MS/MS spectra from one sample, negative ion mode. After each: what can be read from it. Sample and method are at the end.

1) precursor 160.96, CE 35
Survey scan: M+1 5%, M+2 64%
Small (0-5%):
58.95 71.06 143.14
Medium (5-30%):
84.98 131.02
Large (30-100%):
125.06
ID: Best ion formula, uncertain: C6H3Cl2O-. Possibly formed in the source. Retention 2359 s.

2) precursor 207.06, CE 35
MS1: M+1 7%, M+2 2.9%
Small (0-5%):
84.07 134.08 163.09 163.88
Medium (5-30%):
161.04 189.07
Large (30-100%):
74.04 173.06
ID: Best ion formula, uncertain: C10H11N2OS-. Possibly formed in the source. Retention 2360 s.

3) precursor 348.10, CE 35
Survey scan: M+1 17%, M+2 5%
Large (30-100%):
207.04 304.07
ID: Tentatively Ampicillin, CC1(C)SC2C(NC(=O)C(N)c3ccccc3)C(=O)N2C1C(=O)O or a related isomer (C16H19N3O4S, [M-H]-). This scan alone may not settle the call. (p = 0.56). Retention 2360 s.
Candidates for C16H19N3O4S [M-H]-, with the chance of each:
  56% Ampicillin, CC1(C)SC2C(NC(=O)C(N)c3ccccc3)C(=O)N2C1C(=O)O
  6% CC1(C)SC2CN(NC(=O)Cc3ccccc3)C(=O)N2C1C(=O)O
  6% Penicillin T, CC1(C)SC2C(NC(=O)Cc3ccc(N)cc3)C(=O)N2C1C(=O)O
  4% cephradine, CC1=C(C(=O)O)N2C(=O)C(NC(=O)C(N)C3=CCC=CC3)C2SC1
  28% other

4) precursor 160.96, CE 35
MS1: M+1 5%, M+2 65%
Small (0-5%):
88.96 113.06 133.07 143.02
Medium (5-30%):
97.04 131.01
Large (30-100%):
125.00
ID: Best ion formula, uncertain: C6H3Cl2O-. Possibly formed in the source. Retention 2361 s.

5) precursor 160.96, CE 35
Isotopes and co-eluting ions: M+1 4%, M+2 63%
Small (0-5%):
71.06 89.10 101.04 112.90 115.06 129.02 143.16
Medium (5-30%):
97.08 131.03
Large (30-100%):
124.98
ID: Best ion formula, uncertain: C6H3Cl2O-. Possibly formed in the source. Retention 2363 s.

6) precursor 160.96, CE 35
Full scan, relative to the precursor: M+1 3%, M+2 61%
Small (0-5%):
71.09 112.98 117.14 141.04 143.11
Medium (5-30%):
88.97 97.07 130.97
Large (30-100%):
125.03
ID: Ion formula C6H3Cl2O-; adduct and structure open. Possibly formed in the source. Retention 2365 s.

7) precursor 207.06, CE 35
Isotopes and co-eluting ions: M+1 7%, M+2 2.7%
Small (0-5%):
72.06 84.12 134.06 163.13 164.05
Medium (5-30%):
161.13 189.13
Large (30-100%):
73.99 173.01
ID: Best ion formula, uncertain: C10H11N2OS-. Possibly formed in the source. Retention 2365 s.

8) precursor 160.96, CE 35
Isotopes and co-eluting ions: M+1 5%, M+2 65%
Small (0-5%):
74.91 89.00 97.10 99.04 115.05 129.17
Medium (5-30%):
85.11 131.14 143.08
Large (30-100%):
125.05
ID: Ion formula C6H3Cl2O-; adduct and structure open. Possibly formed in the source. Retention 2366 s.

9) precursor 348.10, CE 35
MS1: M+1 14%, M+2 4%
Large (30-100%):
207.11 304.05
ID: Best ion formula, uncertain: C16H18N3O4S-. This scan alone may not settle the call. Retention 2368 s.

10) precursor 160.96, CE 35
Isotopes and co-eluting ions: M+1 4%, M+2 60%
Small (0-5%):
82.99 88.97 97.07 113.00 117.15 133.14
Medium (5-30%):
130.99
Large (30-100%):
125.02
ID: Best ion formula, uncertain: C6H3Cl2O-. Possibly formed in the source. Retention 2370 s.

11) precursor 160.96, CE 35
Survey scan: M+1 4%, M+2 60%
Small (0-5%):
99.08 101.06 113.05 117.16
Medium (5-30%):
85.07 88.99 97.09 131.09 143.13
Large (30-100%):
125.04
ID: Best ion formula, uncertain: C6H3Cl2O-. Possibly formed in the source. Retention 2372 s.

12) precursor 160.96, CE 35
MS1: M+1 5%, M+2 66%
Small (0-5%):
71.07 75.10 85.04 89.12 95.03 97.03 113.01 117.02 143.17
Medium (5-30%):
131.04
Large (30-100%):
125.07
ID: Best ion formula, uncertain: C6H3Cl2O-. This scan alone may not settle the call. Retention 2374 s.

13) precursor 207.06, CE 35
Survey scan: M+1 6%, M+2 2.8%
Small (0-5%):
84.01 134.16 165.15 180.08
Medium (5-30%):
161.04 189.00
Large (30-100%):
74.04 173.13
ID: Best ion formula, uncertain: C10H11N2OS-. Possibly formed in the source. Retention 2374 s.

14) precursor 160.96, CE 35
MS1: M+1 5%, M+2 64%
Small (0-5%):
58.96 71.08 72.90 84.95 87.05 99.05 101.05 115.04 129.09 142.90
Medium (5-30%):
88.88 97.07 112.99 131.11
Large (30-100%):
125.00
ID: Best ion formula, uncertain: C6H3Cl2O-. This scan alone may not settle the call. Retention 2375 s.

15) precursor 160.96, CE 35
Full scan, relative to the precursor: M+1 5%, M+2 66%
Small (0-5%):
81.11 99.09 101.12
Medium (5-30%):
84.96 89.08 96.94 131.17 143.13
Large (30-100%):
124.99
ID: Best ion formula, uncertain: C6H3Cl2O-. This scan alone may not settle the call. Retention 2377 s.

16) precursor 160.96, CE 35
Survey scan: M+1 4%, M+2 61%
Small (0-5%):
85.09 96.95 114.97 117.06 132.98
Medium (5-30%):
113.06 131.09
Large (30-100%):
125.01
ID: Best ion formula, uncertain: C6H3Cl2O-. This scan alone may not settle the call. Retention 2379 s.

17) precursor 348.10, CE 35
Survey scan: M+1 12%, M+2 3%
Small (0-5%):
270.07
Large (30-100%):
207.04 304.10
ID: Tentatively Ampicillin, CC1(C)SC2C(NC(=O)C(N)c3ccccc3)C(=O)N2C1C(=O)O or a related isomer (C16H19N3O4S, [M-H]-). This scan alone may not settle the call. (p = 0.56). Retention 2380 s.
Candidates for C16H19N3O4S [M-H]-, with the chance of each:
  56% Ampicillin, CC1(C)SC2C(NC(=O)C(N)c3ccccc3)C(=O)N2C1C(=O)O
  6% CC1(C)SC2CN(NC(=O)Cc3ccccc3)C(=O)N2C1C(=O)O
  6% Penicillin T, CC1(C)SC2C(NC(=O)Cc3ccc(N)cc3)C(=O)N2C1C(=O)O
  4% cephradine, CC1=C(C(=O)O)N2C(=O)C(NC(=O)C(N)C3=CCC=CC3)C2SC1
  28% other

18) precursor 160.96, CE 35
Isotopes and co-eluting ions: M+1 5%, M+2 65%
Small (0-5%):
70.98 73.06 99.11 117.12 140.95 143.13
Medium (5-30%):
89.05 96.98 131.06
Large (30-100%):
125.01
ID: Best ion formula, uncertain: C6H3Cl2O-. This scan alone may not settle the call. Retention 2380 s.

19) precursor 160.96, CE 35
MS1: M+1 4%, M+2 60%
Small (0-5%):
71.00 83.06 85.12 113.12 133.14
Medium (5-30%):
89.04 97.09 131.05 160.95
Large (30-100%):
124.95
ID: Best ion formula, uncertain: C6H3Cl2O-. This scan alone may not settle the call. Retention 2383 s.

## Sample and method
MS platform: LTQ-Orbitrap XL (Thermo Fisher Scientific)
This injection: a blank or control run
Study: Comparison of fruit metabolites among developmental stages of Jatropha curcas
Repository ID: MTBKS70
